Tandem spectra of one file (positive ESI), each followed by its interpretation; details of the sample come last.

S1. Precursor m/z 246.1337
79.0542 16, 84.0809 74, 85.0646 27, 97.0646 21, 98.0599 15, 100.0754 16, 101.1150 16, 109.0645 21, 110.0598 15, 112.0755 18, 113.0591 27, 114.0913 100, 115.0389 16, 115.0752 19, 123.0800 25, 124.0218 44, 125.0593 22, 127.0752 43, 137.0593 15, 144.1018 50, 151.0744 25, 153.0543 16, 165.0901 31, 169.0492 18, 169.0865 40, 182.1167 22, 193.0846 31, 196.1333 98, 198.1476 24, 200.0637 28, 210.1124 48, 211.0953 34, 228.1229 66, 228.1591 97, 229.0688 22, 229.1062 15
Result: C11H20NO5+; most likely C11H19NO5 as [M+H]+. No structure assigned. Confidence 0.78. Observed at 2.0 min.
Annotated peaks: 79.0542 C6H7+ | 84.0809 C5H10N+ | 85.0646 C5H9O+ | 97.0646 C6H9O+ | 98.0599 C5H8NO+ | 100.0754 C5H10NO+ | 109.0645 C7H9O+ | 110.0598 C6H8NO+ | 112.0755 C6H10NO+ | 113.0591 C6H9O2+ | 114.0913 C6H12NO+ | 115.0389 C5H7O3+ | 115.0752 C6H11O2+ | 125.0593 C7H9O2+ | 127.0752 C7H11O2+ | 137.0593 C8H9O2+ | 144.1018 C7H14NO2+ | 151.0744 C9H11O2+ (C2H9NO3 lost) | 153.0543 C8H9O3+ (C3H11NO2 lost) | 165.0901 C10H13O2+ (CH7NO3 lost) | 169.0492 C8H9O4+ (C3H11NO lost) | 169.0865 C9H13O3+ (C2H7NO2 lost) | 182.1167 C10H16NO2+ (CH2O2 + H2O lost) | 210.1124 C11H16NO3+ (2 H2O lost) | 228.1229 C11H18NO4+ (H2O lost) | 229.1062 C11H17O5+ (NH3 lost)

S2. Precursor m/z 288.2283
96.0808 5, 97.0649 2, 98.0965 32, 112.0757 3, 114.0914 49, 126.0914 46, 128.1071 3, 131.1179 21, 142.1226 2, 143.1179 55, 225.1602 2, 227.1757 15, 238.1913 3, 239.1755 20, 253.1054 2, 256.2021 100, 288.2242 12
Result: Mass differences fit CH4O to 256.2021. Low-mass fragments fit 143.1179 C7H15N2O+, 131.1179 C6H15N2O+, 126.0914 C7H12NO+, 114.0914 C6H12NO+, 98.0965 C6H12N+, 96.0808 C6H10N+. Tentative formulas, best first: C14H30N3O3+ (92% of fragment height). Observed at 2.1 min.

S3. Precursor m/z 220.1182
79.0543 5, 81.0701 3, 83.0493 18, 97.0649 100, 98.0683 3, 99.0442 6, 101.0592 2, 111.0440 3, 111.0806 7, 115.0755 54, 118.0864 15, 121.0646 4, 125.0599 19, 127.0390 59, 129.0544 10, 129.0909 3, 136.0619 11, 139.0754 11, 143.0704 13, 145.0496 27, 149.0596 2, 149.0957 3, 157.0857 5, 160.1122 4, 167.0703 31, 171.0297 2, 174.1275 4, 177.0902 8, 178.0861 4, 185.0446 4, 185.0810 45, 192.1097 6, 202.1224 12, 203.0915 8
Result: C9H18NO5+; most likely C9H14O5 as [M+NH4]+. No structure assigned. Confidence 0.87. Observed at 1.9 min.
Annotated peaks: 79.0543 C6H7+ | 83.0493 C5H7O+ | 97.0649 C6H9O+ | 99.0442 C5H7O2+ | 111.0806 C7H11O+ | 115.0755 C6H11O2+ | 121.0646 C8H9O+ (CH9NO4 lost) | 125.0599 C7H9O2+ (C2H9NO3 lost) | 127.0390 C6H7O3+ (C3H11NO2 lost) | 129.0544 C6H9O3+ (C3H9NO2 lost) | 139.0754 C8H11O2+ (CH7NO3 lost) | 143.0704 C7H11O3+ (C2H7NO2 lost) | 145.0496 C6H9O4+ (C3H9NO lost) | 157.0857 C8H13O3+ (CH5NO2 lost) | 167.0703 C9H11O3+ (2 H2O + NH3 lost) | 185.0810 C9H13O4+ (H2O + NH3 lost) | 203.0915 C9H15O5+ (NH3 lost)

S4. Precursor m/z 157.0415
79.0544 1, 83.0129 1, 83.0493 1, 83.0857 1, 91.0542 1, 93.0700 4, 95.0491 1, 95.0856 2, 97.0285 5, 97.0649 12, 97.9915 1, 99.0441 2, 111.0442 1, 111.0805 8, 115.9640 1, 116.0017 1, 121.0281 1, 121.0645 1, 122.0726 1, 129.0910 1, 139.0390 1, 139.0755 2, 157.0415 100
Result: Low-mass fragments fit 121.0645 C8H9O+, 97.0649 C6H9O+, 95.0491 C6H7O+, 93.0700 C7H9+, 91.0542 C7H7+, 83.0493 C5H7O+. Observed at 1.9 min.

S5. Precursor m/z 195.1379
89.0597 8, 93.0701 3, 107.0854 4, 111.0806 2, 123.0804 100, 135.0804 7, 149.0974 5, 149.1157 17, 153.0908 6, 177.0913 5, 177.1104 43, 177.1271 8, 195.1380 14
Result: C12H19O2+; most likely C12H18O2 as [M+H]+. No structure assigned. Confidence 0.82. Observed at 2.2 min.
Annotated peaks: 135.0804 C9H11O+ (C3H8O lost) | 153.0908 C9H13O2+ (C3H6 lost) | 177.1271 C12H17O+ (H2O lost) | 195.1380 C12H19O2+ (precursor)

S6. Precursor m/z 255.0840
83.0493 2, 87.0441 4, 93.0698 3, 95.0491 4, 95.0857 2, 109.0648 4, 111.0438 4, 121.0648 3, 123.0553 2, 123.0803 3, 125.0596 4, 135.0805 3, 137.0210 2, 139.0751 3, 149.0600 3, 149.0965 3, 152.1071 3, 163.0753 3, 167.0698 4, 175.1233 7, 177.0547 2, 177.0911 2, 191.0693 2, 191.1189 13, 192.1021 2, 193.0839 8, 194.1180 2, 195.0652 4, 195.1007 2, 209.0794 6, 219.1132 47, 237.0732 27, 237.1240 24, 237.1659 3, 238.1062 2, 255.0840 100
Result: Mass differences fit H2O to 237.0732, CH2O2 to 209.0794. Low-mass fragments fit 125.0596 C7H9O2+, 111.0438 C6H7O2+, 109.0648 C7H9O+, 95.0491 C6H7O+, 93.0698 C7H9+, 87.0441 C4H7O2+. Observed at 2.1 min.

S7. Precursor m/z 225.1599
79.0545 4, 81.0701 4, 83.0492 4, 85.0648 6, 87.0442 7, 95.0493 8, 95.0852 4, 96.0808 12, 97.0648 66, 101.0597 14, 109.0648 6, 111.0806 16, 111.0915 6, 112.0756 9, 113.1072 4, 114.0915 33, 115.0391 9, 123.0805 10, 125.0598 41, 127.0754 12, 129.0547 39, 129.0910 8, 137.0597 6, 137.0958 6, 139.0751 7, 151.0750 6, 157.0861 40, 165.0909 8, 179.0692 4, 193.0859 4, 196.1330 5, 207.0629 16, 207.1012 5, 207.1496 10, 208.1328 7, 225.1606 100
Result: Tentative composition C12H21N2O2+. Confidence 0.57. Observed at 2.0 min.
Annotated peaks: 79.0545 C6H7+ | 81.0701 C6H9+ | 83.0492 C5H7O+ | 85.0648 C5H9O+ | 87.0442 C4H7O2+ | 95.0493 C6H7O+ | 95.0852 C7H11+ | 96.0808 C6H10N+ | 97.0648 C6H9O+ | 101.0597 C5H9O2+ | 109.0648 C7H9O+ | 111.0806 C7H11O+ | 111.0915 C6H11N2+ | 112.0756 C6H10NO+ | 113.1072 C6H13N2+ | 114.0915 C6H12NO+ | 125.0598 C7H9O2+ | 127.0754 C7H11O2+ (C5H10N2 lost) | 129.0910 C7H13O2+ (C5H8N2 lost) | 137.0597 C8H9O2+ (C4H12N2 lost) | 139.0751 C8H11O2+ (C4H10N2 lost) | 151.0750 C9H11O2+ (C3H10N2 lost) | 165.0909 C10H13O2+ (C2H8N2 lost) | 196.1330 C11H18NO2+ (CH3N lost) | 207.1496 C12H19N2O+ (H2O lost) | 208.1328 C12H18NO2+ (NH3 lost) | 225.1606 C12H21N2O2+ (precursor)

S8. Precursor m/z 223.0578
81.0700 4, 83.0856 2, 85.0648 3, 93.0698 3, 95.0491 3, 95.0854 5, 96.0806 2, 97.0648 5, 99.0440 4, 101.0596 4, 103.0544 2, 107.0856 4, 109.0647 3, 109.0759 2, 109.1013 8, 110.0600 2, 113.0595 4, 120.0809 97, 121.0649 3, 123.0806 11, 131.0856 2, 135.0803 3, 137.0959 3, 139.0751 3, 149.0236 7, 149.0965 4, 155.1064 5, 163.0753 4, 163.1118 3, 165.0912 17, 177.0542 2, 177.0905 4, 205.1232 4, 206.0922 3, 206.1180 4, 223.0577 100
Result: Low-mass fragments fit 95.0854 C7H11+. Observed at 2.0 min.

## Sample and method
Source given for the study: environmental samples
Acquired on: Q Exactive
Sample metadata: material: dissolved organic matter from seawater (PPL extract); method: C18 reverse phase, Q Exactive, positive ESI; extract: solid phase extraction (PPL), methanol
Data set: Lab ETNP 2017 and 2018
Tags: DOM, marine metabolomes
